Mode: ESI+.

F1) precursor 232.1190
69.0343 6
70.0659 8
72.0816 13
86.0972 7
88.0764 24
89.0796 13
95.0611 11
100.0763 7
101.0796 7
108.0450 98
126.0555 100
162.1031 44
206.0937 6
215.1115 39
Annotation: Fragments with one fitting formula: 162.1031 C9H12N3+, 126.0555 C6H8NO2+, 100.0763 C5H10NO+, 95.0611 C5H7N2+, 88.0764 C4H10NO+, 86.0972 C5H12N+, 72.0816 C4H10N+, 70.0659 C4H8N+, 69.0343 C4H5O+. Retention time: 299 s.

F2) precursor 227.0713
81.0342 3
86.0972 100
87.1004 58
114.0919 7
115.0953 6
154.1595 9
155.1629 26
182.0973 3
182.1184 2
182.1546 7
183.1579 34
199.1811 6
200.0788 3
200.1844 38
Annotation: Fragments with one fitting formula: 86.0972 C5H12N+. Commonly read as 86.0972 (leucine or isoleucine immonium), though other structures fit. Retention time: 594 s.

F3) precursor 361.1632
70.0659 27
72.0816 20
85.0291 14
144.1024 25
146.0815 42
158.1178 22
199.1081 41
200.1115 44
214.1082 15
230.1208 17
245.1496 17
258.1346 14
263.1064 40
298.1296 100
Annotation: Fragments with one fitting formula: 158.1178 C8H16NO2+, 146.0815 C6H12NO3+, 144.1024 C7H14NO2+, 85.0291 C4H5O2+, 72.0816 C4H10N+, 70.0659 C4H8N+. Commonly read as 70.0659 (proline immonium), though other structures fit. Retention time: 324 s.

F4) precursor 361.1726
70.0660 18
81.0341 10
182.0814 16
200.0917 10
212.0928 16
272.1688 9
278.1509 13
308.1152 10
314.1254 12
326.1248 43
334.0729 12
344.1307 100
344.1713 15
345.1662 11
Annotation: Fragments with one fitting formula: 81.0341 C5H5O+. Retention time: 147 s.

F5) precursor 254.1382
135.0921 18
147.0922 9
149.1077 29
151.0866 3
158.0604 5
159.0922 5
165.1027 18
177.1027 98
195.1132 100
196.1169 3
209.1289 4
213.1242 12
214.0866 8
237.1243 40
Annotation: Best ion formula, uncertain: C13H20NO4+. This ion alone may not settle the call. Some main peaks are unassigned, so the spectrum may be mixed. Retention time: 428 s.

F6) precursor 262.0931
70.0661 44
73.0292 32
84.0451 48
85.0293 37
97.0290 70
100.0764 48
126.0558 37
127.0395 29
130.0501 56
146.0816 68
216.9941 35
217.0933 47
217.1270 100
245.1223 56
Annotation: Best ion formula, uncertain: C10H16NO7+. A better scan would help confirm this. Retention time: 186 s.
Fragment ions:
  70.0661 C4H8N+ loss of C6H8O7
  73.0292 C3H5O2+ loss of C7H11NO5
  84.0451 C4H6NO+ loss of C6H10O6
  85.0293 C4H5O2+ loss of C6H11NO5
  97.0290 C5H5O2+ loss of C5H11NO5
  100.0764 C5H10NO+ loss of C5H6O6
  126.0558 C6H8NO2+ loss of C4H8O5
  127.0395 C6H7O3+ loss of C4H9NO4
  130.0501 C5H8NO3+ loss of C5H8O4
  146.0816 C6H12NO3+ loss of C4H4O4

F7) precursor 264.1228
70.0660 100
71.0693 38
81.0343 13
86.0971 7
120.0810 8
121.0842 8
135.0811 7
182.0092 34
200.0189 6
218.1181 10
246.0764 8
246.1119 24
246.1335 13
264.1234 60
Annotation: Likely formula C14H17NO4 ([M+H]+, ion C14H18NO4+). Retention time: 601 s.
Fragment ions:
  70.0660 C4H8N+ loss of C10H10O4
  81.0343 C5H5O+ loss of C9H13NO3
  86.0971 C5H12N+ loss of C9H6O4
  120.0810 C8H10N+ loss of C6H8O4
  135.0811 C9H11O+ loss of C5H7NO3
  218.1181 C13H16NO2+ loss of CH2O2
  264.1234 C14H18NO4+ (precursor)

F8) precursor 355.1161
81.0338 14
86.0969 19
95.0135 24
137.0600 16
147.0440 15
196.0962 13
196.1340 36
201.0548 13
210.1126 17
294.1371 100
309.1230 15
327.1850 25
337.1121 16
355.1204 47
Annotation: Fragments with one fitting formula: 95.0135 C5H3O2+, 86.0969 C5H12N+, 81.0338 C5H5O+. Commonly read as 86.0969 (leucine or isoleucine immonium), though other structures fit. Retention time: 617 s.

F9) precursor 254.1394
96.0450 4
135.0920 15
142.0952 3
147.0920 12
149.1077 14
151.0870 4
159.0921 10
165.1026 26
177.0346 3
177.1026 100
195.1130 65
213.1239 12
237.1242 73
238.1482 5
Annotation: Best ion formula, uncertain: C13H20NO4+. A better scan would help confirm this. Some main peaks are unassigned, so the spectrum may be mixed. Retention time: 450 s.

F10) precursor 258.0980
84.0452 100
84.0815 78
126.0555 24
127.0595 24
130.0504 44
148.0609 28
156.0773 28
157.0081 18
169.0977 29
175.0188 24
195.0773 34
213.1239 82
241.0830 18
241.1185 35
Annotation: Losses from the precursor: C5H8O4 to 126.0555. Fragments with one fitting formula: 156.0773 C6H10N3O2+, 148.0609 C5H10NO4+, 130.0504 C5H8NO3+, 126.0555 C6H8NO2+, 84.0815 C5H10N+, 84.0452 C4H6NO+. Commonly read as 84.0815 (lysine or pipecolate immonium), 84.0452 (glutamate or glutamine fragment), though other structures fit. Retention time: 198 s.

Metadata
Source given for the study: cereal vinegar sediment (food)
Mass spectrometer: Q Exactive HF-X
Preparation in this study: 100 mg sediment extracted with 80% methanol containing 2-chlorophenylalanine, bead grinding, ultrasonication, centrifugation, 0.22 um filtration. Vanquish UHPLC, HSS T3 column, Q Exactive HF-X, positive mode, DDA HCD.
Run details: material: cereal vinegar sediment; extract: 80% methanol; method: positive mode, HSS T3, Q Exactive HF-X
Title: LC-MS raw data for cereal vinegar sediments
